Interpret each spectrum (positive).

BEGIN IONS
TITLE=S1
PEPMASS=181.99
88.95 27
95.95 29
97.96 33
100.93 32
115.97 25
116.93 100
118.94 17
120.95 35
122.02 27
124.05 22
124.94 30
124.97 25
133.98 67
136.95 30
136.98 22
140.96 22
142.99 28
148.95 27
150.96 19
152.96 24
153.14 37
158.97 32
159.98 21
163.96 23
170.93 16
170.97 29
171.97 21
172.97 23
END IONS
Likely inorganic or metal-containing ion. RT 133 s.

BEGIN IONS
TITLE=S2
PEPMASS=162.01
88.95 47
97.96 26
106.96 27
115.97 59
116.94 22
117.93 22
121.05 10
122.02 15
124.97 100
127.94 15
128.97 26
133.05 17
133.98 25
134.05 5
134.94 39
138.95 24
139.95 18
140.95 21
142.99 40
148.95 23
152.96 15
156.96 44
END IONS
Likely inorganic or metal-containing ion. RT 125 s.

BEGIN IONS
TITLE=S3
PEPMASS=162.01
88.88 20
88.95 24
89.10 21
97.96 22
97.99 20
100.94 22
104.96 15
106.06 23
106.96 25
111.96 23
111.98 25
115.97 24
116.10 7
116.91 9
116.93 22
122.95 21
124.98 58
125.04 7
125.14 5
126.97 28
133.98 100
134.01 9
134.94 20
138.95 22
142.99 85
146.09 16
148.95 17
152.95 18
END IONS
Likely inorganic or metal-containing ion. RT 118 s.

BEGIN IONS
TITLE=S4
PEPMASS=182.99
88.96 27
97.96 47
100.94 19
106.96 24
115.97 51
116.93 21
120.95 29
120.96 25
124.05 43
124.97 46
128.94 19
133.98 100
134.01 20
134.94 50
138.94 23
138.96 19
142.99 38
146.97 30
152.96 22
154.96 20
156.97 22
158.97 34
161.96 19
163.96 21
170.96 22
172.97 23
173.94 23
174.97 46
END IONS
Likely inorganic or metal-containing ion. RT 121 s.

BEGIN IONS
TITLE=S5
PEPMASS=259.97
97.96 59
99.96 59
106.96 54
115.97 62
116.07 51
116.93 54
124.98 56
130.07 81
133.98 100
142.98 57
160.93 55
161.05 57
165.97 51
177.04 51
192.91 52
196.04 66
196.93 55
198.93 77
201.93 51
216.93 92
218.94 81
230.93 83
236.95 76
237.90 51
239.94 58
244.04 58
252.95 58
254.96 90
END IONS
Likely inorganic or metal-containing ion. RT 127 s.

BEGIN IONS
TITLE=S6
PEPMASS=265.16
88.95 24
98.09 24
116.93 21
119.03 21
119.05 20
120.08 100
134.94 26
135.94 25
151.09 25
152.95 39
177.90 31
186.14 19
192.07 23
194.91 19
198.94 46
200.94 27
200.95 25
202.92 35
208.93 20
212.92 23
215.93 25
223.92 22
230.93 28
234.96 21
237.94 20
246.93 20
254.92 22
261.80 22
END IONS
Tentative composition C14H21N2O3+. A better scan would help confirm this. RT 134 s.

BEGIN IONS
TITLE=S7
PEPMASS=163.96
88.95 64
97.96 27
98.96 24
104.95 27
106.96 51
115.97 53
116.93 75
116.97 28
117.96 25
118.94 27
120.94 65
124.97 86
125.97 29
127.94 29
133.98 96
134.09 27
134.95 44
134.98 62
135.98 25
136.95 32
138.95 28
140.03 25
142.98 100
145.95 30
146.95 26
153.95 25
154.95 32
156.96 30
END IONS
Likely inorganic or metal-containing ion. RT 127 s.

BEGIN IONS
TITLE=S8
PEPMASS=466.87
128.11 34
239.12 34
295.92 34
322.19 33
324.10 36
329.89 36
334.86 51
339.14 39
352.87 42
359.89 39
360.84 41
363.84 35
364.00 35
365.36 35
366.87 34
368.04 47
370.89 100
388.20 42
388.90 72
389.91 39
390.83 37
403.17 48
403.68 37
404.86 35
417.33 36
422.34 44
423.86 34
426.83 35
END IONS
Likely inorganic or metal-containing ion. RT 118 s.

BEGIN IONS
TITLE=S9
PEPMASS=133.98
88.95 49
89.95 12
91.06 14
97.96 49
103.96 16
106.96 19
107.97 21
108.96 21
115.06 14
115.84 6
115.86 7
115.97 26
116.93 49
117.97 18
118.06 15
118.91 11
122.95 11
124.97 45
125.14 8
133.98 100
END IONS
Likely inorganic or metal-containing ion. RT 133 s.

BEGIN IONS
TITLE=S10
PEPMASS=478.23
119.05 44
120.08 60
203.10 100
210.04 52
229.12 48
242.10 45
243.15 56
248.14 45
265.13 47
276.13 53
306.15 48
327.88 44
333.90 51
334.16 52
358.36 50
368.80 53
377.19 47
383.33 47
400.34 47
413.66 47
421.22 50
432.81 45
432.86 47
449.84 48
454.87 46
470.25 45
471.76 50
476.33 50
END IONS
Tentative composition C22H32N5O7+. The call may need more than this one scan. RT 132 s.

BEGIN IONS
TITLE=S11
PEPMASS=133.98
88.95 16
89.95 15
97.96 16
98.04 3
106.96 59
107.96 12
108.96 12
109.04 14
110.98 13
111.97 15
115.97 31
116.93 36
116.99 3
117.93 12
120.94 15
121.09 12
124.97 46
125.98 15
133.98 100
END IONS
Likely inorganic or metal-containing ion. RT 132 s.

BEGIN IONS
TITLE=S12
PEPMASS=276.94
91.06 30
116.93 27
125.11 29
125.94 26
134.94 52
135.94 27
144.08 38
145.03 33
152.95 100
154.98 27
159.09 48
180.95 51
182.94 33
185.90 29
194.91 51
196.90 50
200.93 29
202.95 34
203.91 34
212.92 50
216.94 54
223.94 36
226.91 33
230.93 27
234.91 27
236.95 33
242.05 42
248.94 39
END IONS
Likely inorganic or metal-containing ion. RT 117 s.

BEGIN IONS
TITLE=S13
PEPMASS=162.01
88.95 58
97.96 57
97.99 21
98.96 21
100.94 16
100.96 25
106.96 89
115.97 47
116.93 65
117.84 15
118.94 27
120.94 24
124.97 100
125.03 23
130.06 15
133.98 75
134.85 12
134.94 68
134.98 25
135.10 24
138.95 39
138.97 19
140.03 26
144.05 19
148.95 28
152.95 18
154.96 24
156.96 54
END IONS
Likely inorganic or metal-containing ion. RT 119 s.

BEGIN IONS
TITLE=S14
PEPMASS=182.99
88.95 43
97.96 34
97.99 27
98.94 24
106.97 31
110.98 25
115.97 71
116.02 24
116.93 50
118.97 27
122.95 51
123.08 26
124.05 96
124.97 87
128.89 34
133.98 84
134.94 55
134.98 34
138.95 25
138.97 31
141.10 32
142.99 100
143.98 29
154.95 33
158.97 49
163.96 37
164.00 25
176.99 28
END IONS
Likely inorganic or metal-containing ion. RT 120 s.

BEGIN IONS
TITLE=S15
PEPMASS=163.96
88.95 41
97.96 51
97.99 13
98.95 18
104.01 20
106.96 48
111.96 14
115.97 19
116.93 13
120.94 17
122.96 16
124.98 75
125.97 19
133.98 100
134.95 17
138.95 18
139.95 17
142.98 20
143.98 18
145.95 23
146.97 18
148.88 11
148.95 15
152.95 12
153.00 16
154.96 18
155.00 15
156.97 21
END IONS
Likely inorganic or metal-containing ion. RT 131 s.

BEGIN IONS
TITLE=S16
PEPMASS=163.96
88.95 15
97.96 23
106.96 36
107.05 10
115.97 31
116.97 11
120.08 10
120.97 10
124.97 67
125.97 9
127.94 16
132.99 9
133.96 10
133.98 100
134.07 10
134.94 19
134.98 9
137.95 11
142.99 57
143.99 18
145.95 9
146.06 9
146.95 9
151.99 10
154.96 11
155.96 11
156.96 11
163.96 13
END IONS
Likely inorganic or metal-containing ion. RT 135 s.

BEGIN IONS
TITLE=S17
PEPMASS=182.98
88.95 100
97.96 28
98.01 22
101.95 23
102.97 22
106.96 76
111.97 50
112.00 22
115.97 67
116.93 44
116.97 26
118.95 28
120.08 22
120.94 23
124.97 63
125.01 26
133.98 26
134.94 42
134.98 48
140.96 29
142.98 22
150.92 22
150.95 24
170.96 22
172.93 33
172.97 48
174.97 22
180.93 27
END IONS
Likely inorganic or metal-containing ion. RT 112 s.

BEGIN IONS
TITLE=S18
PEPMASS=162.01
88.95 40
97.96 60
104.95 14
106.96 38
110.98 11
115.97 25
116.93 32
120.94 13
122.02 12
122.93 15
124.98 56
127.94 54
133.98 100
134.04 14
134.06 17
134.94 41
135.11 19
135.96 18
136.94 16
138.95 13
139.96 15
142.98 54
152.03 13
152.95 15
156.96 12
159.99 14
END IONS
Likely inorganic or metal-containing ion. RT 124 s.

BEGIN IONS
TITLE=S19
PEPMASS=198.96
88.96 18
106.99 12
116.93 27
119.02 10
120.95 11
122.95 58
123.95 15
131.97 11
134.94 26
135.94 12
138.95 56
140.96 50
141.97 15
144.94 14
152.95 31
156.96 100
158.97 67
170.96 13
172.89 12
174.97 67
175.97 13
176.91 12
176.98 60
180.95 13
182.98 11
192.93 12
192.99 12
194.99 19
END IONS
Likely inorganic or metal-containing ion. RT 129 s.

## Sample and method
Organism or sample type: Homo sapiens
Acquired on: maXis
Material: sputum
Extract: ethyl acetate then methanol
Clinical group: cystic fibrosis
Method: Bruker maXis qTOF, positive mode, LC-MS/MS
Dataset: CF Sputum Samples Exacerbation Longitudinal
